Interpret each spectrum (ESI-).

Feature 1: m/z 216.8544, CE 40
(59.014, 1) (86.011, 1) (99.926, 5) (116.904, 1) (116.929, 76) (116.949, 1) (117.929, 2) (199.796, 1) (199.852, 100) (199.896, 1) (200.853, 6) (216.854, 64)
Reads as inorganic or metal-containing ion. Confidence 0.80. RT 12.5 min.

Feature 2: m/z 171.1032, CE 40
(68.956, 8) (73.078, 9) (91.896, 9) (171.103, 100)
Ion formula C9H15O3-; adduct and structure open. May be an in-source fragment. The spectrum may be mixed. RT 12.5 min.

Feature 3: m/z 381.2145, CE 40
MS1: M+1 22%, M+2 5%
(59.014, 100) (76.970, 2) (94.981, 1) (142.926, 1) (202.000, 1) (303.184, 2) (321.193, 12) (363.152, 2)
Precursor loses C2H4O2 to 321.193. Tentative formulas, best first: C17H33O9- (score 0.75, explains 64%). Assuming C17H33O9-: fragment formulas: 321.193 C15H29O7-, 59.014 C2H3O2-. RT 12.5 min.

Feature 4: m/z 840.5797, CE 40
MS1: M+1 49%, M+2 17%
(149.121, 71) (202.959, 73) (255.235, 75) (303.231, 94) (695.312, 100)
Tentative composition C46H83NO10P-. This scan alone may not settle the call. RT 12.5 min.

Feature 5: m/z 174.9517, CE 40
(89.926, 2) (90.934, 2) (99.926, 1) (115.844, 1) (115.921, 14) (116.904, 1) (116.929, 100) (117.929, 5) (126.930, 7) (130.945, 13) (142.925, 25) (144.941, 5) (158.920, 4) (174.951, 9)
Reads as inorganic or metal-containing ion. Confidence 0.80. RT 12.5 min.

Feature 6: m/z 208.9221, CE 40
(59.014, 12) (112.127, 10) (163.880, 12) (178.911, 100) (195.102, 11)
Precursor loses CH2O to 178.911. The spectrum may be mixed. RT 12.6 min.

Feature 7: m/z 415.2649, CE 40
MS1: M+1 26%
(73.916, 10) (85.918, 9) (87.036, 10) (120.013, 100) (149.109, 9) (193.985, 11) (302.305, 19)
Tentative formulas, best first: C21H39N2O4S- (score 0.13, explains 43%). RT 12.6 min.

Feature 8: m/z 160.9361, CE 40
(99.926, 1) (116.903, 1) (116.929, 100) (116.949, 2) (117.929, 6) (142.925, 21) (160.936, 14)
Reads as inorganic or metal-containing ion. Confidence 0.80. RT 12.6 min.

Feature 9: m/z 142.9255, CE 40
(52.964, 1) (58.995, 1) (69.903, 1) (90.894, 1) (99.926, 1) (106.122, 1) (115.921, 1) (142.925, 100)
Reads as inorganic or metal-containing ion. Confidence 0.65. RT 12.6 min.

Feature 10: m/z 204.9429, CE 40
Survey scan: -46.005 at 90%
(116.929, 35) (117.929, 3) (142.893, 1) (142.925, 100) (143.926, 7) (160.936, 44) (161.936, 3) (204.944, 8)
Reads as inorganic or metal-containing ion. Confidence 0.80. RT 12.6 min.

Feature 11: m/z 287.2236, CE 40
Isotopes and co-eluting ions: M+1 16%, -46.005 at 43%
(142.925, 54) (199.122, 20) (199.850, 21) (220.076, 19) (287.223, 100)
Tentative composition C16H31O4-. RT 12.6 min.

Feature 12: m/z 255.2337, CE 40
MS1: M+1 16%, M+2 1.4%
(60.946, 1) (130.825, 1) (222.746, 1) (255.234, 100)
Ion formula C16H31O2-; adduct and structure open. RT 12.6 min.

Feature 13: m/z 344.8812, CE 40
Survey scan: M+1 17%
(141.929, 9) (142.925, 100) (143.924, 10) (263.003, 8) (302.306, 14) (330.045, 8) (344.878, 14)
Reads as inorganic or metal-containing ion. Confidence 0.80. RT 12.6 min.

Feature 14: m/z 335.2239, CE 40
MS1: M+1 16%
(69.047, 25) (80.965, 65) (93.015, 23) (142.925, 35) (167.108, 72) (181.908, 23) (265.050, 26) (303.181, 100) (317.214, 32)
Tentative composition C20H31O4-. Some main peaks are unassigned, so the spectrum may be mixed. RT 12.6 min.

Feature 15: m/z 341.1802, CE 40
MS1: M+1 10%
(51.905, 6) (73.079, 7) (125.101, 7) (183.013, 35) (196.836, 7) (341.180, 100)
Tentative composition C18H29O4S-. This scan alone may not settle the call. Confidence 0.70. RT 12.7 min.
Fragment ions: 183.013 C8H7O3S- (C10H22O lost); 341.180 C18H29O4S- (precursor)

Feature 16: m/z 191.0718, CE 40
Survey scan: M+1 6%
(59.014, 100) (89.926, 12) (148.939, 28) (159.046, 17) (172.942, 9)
Precursor loses CH4O to 159.046. Tentative formulas, best first: C11H11O3- (score 0.82, explains 55%). If right, neutral C11H12O3, [M-H]-. Assuming C11H11O3-: peaks explained: 159.046 C10H7O2-, 59.014 C2H3O2-. RT 12.7 min.

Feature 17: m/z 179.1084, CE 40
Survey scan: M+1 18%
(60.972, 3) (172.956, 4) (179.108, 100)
Tentative composition C11H15O2-. This scan alone may not settle the call. RT 12.7 min.

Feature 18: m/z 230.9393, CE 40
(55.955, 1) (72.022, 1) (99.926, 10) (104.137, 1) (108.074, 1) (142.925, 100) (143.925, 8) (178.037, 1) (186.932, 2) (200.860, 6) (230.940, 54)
Reads as inorganic or metal-containing ion. Confidence 0.80. RT 12.7 min.

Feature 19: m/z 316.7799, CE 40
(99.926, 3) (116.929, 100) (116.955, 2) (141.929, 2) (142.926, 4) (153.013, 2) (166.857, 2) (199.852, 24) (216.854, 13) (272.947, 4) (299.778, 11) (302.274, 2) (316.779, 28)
Reads as inorganic or metal-containing ion. Confidence 0.80. RT 12.7 min.

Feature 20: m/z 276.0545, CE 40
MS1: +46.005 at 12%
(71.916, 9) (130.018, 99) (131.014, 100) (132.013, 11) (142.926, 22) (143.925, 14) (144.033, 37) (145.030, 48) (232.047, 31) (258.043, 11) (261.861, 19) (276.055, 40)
Precursor loses H2O to 258.043. Tentative formulas, best first: C13H11ClN3O2- (score 0.14, explains 54%). RT 12.7 min.

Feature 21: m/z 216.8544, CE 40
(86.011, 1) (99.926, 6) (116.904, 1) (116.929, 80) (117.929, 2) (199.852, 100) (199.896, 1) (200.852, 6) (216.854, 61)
Reads as inorganic or metal-containing ion. Confidence 0.80. RT 12.7 min.

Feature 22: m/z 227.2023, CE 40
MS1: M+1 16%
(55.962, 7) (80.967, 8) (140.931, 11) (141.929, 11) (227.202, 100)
Ion formula C14H27O2-; adduct and structure open. RT 12.7 min.

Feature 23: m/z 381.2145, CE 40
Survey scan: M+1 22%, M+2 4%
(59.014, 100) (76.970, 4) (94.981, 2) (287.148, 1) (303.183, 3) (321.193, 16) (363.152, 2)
Precursor loses C2H4O2 to 321.193. Tentative formulas, best first: C17H33O9- (score 0.89, explains 72%). Assuming C17H33O9-: fragment formulas: 321.193 C15H29O7-, 59.014 C2H3O2-. RT 12.7 min.

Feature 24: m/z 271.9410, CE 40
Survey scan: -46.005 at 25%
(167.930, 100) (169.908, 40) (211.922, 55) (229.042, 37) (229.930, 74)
Reads as inorganic or metal-containing ion. Confidence 0.80. RT 12.8 min.

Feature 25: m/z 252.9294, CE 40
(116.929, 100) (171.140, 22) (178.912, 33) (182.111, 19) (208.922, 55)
Reads as inorganic or metal-containing ion. Confidence 0.80. RT 12.8 min.

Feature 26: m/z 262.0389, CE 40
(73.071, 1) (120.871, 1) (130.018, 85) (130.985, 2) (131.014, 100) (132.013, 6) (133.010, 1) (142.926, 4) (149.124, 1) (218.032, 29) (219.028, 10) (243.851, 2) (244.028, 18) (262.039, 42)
Reads as metal adduct ion. Confidence 0.60. RT 12.8 min.

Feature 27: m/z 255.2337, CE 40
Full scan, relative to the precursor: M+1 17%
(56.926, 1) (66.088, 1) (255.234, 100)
Tentative composition C16H31O2-. This scan alone may not settle the call. RT 12.8 min.

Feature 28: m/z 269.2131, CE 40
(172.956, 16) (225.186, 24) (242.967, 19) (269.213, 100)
Tentative composition C16H29O3-. The spectrum may be mixed. RT 12.8 min.

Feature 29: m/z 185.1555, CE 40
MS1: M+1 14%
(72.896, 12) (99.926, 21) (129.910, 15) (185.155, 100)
Ion C11H21O2-, likely [M-H]- of C11H22O2; structure open. RT 12.8 min.

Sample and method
Organism or sample type: Mus musculus
Acquired on: Thermo Q Exactive HF hybrid Orbitrap
Study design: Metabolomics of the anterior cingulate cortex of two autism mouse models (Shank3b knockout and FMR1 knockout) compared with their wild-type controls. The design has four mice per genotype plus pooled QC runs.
Material: anterior cingulate cortex
Genotype: Shank3b knockout
Sample: treatment: KO; sample source: Anterior Cingulate Cortex
Data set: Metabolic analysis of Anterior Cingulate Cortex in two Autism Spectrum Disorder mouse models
